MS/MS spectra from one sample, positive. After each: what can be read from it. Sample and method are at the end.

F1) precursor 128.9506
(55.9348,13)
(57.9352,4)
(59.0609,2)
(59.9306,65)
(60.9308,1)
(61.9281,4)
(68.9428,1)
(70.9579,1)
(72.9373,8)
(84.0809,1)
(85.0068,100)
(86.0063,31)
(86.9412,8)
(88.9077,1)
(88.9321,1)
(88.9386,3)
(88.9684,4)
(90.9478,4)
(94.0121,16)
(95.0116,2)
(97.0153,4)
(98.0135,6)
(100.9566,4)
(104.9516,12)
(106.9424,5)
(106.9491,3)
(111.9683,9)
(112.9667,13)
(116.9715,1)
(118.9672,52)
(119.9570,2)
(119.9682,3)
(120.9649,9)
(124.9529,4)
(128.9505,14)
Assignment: Reads as inorganic or metal-containing ion. Estimated probability 0.80. Retention 713 s.

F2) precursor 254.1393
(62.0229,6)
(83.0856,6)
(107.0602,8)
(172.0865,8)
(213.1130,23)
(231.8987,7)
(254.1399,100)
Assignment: Best ion formula, uncertain: C14H16N5+. A better scan would help confirm this. Estimated probability 0.79. Retention 715 s.
Annotated peaks: 83.0856 = C6H11+ | 107.0602 = C6H7N2+ | 172.0865 = C10H10N3+ | 213.1130 = C12H13N4+ | 254.1399 = C14H16N5+ (precursor)

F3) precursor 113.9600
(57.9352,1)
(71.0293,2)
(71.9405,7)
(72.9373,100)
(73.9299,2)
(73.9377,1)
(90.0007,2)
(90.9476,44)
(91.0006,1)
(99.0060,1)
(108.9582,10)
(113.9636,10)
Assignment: Reads as inorganic or metal-containing ion. Estimated probability 0.80. Retention 714 s.

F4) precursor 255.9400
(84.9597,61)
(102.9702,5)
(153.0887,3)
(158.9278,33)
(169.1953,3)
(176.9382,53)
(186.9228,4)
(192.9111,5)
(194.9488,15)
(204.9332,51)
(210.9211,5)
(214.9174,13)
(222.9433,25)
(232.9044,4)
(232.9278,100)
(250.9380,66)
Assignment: Reads as inorganic or metal-containing ion. Estimated probability 0.80. Retention 718 s.

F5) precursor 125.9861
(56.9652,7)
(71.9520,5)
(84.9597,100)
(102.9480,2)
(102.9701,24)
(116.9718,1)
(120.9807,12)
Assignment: Reads as calcium adduct ion (CaC3H4NO2+). Estimated probability 0.65. Retention 718 s.

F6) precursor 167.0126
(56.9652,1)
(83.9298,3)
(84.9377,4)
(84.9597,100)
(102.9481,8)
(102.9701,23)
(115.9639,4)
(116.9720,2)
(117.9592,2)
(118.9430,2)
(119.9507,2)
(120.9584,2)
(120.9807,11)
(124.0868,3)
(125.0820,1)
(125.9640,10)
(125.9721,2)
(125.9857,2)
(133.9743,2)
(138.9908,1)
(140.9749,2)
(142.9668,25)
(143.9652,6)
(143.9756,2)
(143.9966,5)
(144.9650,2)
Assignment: Reads as inorganic or metal-containing ion. Estimated probability 0.80. Retention 717 s.

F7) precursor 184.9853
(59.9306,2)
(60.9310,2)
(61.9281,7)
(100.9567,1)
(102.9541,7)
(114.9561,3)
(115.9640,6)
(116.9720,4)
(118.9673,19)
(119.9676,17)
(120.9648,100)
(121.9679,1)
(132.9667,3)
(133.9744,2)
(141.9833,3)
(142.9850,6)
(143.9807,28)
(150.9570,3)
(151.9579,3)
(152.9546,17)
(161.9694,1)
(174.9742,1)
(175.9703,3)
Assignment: Reads as inorganic or metal-containing ion. Estimated probability 0.80. Retention 713 s.

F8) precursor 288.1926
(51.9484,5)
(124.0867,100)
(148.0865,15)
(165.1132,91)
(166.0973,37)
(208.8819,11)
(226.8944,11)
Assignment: Small ions: 165.1132 C8H13N4+, 124.0867 C6H10N3+. No confident formula. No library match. Retention 715 s.

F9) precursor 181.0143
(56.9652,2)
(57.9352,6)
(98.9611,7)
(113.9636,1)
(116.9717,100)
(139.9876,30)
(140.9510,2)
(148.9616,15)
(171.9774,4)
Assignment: Reads as inorganic or metal-containing ion. Estimated probability 0.80. Retention 715 s.

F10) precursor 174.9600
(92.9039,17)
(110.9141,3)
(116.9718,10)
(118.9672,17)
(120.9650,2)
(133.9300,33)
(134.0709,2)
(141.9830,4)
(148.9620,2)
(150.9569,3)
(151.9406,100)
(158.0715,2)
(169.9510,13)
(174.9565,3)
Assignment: Reads as inorganic or metal-containing ion. Estimated probability 0.80. Retention 712 s.

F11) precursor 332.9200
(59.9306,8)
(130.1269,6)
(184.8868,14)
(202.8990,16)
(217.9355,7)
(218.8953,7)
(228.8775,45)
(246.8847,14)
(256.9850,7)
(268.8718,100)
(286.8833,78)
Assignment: Reads as inorganic or metal-containing ion. Estimated probability 0.80. Retention 714 s.

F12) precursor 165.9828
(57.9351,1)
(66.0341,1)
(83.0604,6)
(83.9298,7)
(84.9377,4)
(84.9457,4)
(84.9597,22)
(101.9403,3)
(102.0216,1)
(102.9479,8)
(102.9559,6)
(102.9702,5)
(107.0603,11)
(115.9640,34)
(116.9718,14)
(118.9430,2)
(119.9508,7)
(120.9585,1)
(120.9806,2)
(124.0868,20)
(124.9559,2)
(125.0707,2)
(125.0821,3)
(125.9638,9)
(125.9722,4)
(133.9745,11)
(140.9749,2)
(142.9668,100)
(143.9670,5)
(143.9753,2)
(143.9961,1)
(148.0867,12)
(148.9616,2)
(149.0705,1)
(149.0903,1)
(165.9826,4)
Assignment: Reads as inorganic or metal-containing ion. Estimated probability 0.80. Retention 715 s.

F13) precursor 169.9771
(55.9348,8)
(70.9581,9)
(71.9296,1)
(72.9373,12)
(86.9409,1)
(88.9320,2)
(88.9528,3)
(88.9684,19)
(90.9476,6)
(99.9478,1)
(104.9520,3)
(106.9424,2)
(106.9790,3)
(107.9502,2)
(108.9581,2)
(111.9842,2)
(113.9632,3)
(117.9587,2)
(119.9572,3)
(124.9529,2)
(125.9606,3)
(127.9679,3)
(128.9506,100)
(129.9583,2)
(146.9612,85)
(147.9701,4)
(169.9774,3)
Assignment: Reads as inorganic or metal-containing ion. Estimated probability 0.80. Retention 716 s.

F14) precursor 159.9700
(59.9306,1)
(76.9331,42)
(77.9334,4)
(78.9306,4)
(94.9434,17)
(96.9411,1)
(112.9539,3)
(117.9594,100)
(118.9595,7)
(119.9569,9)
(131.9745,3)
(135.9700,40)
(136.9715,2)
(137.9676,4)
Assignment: Reads as inorganic or metal-containing ion. Estimated probability 0.80. Retention 717 s.

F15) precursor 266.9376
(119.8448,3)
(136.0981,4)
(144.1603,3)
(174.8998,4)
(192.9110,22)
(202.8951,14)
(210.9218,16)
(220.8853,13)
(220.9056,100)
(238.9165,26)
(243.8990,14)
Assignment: Reads as inorganic or metal-containing ion. Estimated probability 0.80. Retention 718 s.

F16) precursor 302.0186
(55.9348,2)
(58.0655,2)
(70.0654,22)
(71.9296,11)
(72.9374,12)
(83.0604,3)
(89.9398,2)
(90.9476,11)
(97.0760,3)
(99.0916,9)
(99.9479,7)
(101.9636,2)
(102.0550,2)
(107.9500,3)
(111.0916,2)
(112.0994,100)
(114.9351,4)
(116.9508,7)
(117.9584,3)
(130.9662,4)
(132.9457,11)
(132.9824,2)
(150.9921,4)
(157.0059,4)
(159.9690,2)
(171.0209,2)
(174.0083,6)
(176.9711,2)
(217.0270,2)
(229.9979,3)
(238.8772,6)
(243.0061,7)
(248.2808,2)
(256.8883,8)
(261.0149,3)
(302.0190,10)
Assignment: Small ions: 99.0916 C5H11N2+, 70.0654 C4H8N+. No confident formula. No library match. Retention 713 s.

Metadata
Organism: Homo sapiens
Instrument: Q Exactive
Time: Visit1
Sampling clock time: 8:05
Material: blood plasma
Method: C18 positive mode Q Exactive
Clinical group: healthy baseline
Extract: methanol-water (4:1)
Project: ONR Primary - Human-Plasma
Repository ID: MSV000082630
